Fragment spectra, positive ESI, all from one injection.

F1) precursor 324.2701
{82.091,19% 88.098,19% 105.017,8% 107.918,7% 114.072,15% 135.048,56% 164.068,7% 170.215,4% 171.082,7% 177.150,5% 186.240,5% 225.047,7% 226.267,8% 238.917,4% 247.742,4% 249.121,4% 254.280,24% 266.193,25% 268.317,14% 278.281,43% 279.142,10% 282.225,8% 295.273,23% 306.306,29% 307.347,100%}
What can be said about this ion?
Tentative composition C23H34N+. A better scan would help confirm this. Much of the strong signal is not assigned to this ion. Observed at 762 s.

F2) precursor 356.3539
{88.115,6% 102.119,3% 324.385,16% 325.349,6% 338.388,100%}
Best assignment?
Ion formula C22H46NO2+; adduct and structure open. Much of the strong signal is not assigned to this ion. Observed at 764 s.

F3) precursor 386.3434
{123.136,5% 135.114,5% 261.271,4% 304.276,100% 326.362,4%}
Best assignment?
Tentative composition C26H44NO+. A better scan would help confirm this. Observed at 767 s.

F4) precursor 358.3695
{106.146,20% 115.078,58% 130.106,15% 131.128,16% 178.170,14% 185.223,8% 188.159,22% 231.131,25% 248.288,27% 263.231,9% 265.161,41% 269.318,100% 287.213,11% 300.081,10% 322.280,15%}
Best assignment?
Tentative composition C22H48NO2+. Observed at 769 s.

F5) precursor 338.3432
{256.265,12%[C16H34NO+ loss of C6H10] 303.306,1%[C22H39+ loss of H2O + NH3] 338.343,100%[C22H44NO+ precursor]}
Identity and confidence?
Likely formula C22H43NO ([M+H]+, ion C22H44NO+). Observed at 772 s.
Ranked candidates for C22H43NO [M+H]+: N-cyclohexylhexadecanamide, CCCCCCCCCCCCCCCC(=O)NC1CCCCC1, p=0.11 | something else, p=0.89

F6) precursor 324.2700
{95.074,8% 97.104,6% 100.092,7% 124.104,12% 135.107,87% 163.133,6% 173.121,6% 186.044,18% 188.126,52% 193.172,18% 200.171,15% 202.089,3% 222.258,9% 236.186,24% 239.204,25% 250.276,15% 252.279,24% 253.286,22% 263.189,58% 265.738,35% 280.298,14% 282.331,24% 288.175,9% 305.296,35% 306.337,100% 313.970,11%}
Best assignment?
Tentative composition C23H34N+. A better scan would help confirm this. Much of the strong signal is not assigned to this ion. Observed at 773 s.

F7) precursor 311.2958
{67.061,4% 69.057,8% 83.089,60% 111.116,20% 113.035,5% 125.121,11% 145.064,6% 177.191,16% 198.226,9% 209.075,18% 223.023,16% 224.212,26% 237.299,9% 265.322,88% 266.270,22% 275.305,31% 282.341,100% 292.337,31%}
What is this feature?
Tentative composition C20H39O2+. A better scan would help confirm this. Much of the strong signal is not assigned to this ion. Observed at 774 s.

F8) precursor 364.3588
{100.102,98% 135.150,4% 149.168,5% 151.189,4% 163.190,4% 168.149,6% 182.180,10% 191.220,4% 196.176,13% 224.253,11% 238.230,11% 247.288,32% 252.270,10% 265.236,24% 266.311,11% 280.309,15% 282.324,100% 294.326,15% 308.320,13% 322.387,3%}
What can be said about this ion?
Tentative composition C24H46NO+. A better scan would help confirm this. Much of the strong signal is not assigned to this ion. Observed at 775 s.

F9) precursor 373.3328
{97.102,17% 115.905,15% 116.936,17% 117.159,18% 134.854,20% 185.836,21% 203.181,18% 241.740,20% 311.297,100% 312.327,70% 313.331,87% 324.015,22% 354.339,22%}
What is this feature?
Likely formula C22H44O4 ([M+H]+, ion C22H45O4+). Observed at 776 s.

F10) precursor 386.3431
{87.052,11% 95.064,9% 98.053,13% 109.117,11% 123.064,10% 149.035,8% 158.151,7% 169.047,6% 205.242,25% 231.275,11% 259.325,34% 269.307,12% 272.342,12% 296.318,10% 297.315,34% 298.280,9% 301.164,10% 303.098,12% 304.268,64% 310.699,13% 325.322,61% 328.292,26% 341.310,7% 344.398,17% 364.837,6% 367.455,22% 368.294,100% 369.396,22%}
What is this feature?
Tentative composition C26H44NO+. A better scan would help confirm this. Much of the strong signal is not assigned to this ion. Observed at 777 s.

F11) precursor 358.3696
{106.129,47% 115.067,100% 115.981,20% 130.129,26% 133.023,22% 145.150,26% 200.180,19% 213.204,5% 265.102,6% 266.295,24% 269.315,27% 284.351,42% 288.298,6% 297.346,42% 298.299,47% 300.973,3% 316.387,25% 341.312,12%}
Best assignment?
Tentative composition C22H48NO2+. Much of the strong signal is not assigned to this ion. Observed at 779 s.

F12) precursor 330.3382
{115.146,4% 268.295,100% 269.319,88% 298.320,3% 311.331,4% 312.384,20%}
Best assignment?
Tentative composition C20H44NO2+. A better scan would help confirm this. Much of the strong signal is not assigned to this ion. Observed at 781 s.

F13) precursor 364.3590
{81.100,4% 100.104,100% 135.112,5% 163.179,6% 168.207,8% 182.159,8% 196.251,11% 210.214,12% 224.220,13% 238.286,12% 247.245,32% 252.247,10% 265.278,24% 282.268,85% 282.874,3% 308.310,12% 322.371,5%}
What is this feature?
Tentative composition C24H46NO+. A better scan would help confirm this. Much of the strong signal is not assigned to this ion. Observed at 784 s.

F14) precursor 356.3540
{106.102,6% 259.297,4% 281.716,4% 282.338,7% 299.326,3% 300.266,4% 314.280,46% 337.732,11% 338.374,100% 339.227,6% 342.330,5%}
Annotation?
Tentative composition C22H46NO2+. Much of the strong signal is not assigned to this ion. Observed at 784 s.

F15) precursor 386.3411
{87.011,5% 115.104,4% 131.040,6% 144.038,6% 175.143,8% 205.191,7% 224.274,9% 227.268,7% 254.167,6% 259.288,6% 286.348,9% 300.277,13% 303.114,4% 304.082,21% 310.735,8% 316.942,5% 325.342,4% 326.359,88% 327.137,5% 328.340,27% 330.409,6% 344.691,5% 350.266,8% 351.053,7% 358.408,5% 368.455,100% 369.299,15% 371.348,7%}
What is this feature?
Tentative composition C24H45NNaO+. Another ion of the same compound would help confirm this. Much of the strong signal is not assigned to this ion. Observed at 787 s.

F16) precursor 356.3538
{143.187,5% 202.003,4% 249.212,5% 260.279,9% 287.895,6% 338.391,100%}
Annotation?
Ion formula C22H46NO2+; adduct and structure open. Much of the strong signal is not assigned to this ion. Observed at 794 s.

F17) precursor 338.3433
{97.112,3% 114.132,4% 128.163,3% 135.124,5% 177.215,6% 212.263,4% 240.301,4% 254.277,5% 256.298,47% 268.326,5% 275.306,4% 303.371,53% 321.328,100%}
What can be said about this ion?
Ion formula C22H44NO+; adduct and structure open. A better scan would help confirm this. Much of the strong signal is not assigned to this ion. Observed at 797 s.

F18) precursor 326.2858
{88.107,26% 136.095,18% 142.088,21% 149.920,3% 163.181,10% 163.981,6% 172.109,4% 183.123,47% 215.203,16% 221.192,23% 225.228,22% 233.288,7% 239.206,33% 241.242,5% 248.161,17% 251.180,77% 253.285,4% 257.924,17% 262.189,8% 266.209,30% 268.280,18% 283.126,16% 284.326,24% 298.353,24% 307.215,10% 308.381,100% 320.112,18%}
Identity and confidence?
Tentative composition C23H36N+. A better scan would help confirm this. Much of the strong signal is not assigned to this ion. Observed at 799 s.

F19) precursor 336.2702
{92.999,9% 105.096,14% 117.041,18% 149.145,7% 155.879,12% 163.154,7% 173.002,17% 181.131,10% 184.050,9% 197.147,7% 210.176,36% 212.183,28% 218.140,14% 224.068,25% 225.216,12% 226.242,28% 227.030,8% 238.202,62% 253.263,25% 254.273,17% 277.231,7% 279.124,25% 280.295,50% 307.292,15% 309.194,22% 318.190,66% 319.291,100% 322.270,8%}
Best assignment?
Tentative composition C24H34N+. A better scan would help confirm this. Much of the strong signal is not assigned to this ion. Observed at 800 s.

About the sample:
Source: Homo sapiens
Acquired on: LTQ Orbitrap Velos
Study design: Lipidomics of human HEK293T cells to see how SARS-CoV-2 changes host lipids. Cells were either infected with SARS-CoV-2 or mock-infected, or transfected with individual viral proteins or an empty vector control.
Strain: HEK293T
Material: cells
Time: 48 h
Project: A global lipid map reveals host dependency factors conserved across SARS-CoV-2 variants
